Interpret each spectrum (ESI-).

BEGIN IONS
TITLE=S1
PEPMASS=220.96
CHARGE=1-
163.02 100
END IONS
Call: Ion formula C8H5Cl2O3-; adduct and structure open. The selected precursor is its M+2 isotope peak. Eluted at 2168 s. CE 35.

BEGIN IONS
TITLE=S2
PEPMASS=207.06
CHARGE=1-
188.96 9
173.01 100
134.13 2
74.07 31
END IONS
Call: Best ion formula, uncertain: C10H11N2OS-. May be an in-source fragment. Eluted at 2164 s. CE 35.

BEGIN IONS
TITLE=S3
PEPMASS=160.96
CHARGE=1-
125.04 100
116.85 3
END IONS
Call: Best ion formula, uncertain: C6H3Cl2O-. This scan alone may not settle the call. Eluted at 2167 s. CE 35.

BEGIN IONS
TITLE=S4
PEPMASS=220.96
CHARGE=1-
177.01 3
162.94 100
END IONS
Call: Best ion formula, uncertain: C8H5Cl2O3-. The selected precursor is its M+2 isotope peak. Eluted at 2161 s. CE 35.

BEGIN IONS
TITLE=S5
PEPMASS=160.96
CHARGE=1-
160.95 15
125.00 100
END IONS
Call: Ion formula C6H3Cl2O-; adduct and structure open. May be an in-source fragment. Eluted at 2170 s. CE 35.

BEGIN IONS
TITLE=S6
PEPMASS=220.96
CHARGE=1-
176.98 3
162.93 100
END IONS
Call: Ion formula C8H5Cl2O3-; adduct and structure open. The selected precursor is its M+2 isotope peak. Eluted at 2165 s. CE 35.

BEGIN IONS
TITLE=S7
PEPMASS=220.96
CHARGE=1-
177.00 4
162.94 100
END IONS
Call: Best ion formula, uncertain: C8H5Cl2O3-. The selected precursor is its M+2 isotope peak. Eluted at 2172 s. CE 35.

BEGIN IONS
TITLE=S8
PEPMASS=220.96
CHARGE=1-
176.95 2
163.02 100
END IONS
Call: Best ion formula, uncertain: C8H5Cl2O3-. The selected precursor is its M+2 isotope peak. Eluted at 2167 s. CE 35.

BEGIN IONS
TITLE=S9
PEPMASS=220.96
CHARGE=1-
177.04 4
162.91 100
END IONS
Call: Ion formula C8H5Cl2O3-; adduct and structure open. The selected precursor is its M+2 isotope peak. Eluted at 2163 s. CE 35.

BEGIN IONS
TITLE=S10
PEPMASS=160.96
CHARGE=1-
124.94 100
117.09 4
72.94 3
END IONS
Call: Ion formula C6H3Cl2O-; adduct and structure open. May be an in-source fragment. Eluted at 2169 s. CE 35.

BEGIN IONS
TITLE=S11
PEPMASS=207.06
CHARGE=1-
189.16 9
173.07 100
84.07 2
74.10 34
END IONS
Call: Best ion formula, uncertain: C10H11N2OS-. May be an in-source fragment. Eluted at 2160 s. CE 35.

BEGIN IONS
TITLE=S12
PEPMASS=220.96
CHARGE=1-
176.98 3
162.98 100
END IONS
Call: Best ion formula, uncertain: C8H5Cl2O3-. The selected precursor is its M+2 isotope peak. Eluted at 2175 s. CE 35.

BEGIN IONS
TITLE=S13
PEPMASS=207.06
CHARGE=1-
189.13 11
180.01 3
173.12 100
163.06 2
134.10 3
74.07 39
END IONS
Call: Best ion formula, uncertain: C10H11N2OS-. May be an in-source fragment. Eluted at 2162 s. CE 35.

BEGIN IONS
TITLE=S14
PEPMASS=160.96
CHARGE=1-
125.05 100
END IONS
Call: Best ion formula, uncertain: C6H3Cl2O-. This scan alone may not settle the call. Eluted at 2163 s. CE 35.

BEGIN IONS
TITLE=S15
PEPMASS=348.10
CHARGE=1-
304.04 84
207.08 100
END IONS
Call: Tentatively Ampicillin, CC1(C)SC2C(NC(=O)C(N)c3ccccc3)C(=O)N2C1C(=O)O or a related isomer (C16H19N3O4S, [M-H]-). This scan alone may not settle the call. (p = 0.56). Eluted at 2171 s. CE 35.
Possible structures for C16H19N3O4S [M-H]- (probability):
- Ampicillin, CC1(C)SC2C(NC(=O)C(N)c3ccccc3)C(=O)N2C1C(=O)O 56%
- CC1(C)SC2CN(NC(=O)Cc3ccccc3)C(=O)N2C1C(=O)O 6%
- Penicillin T, CC1(C)SC2C(NC(=O)Cc3ccc(N)cc3)C(=O)N2C1C(=O)O 6%
- cephradine, CC1=C(C(=O)O)N2C(=O)C(NC(=O)C(N)C3=CCC=CC3)C2SC1 4%
- none of these 28%

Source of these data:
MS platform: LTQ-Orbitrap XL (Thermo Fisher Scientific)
Sample metadata: blank or medium control
Study: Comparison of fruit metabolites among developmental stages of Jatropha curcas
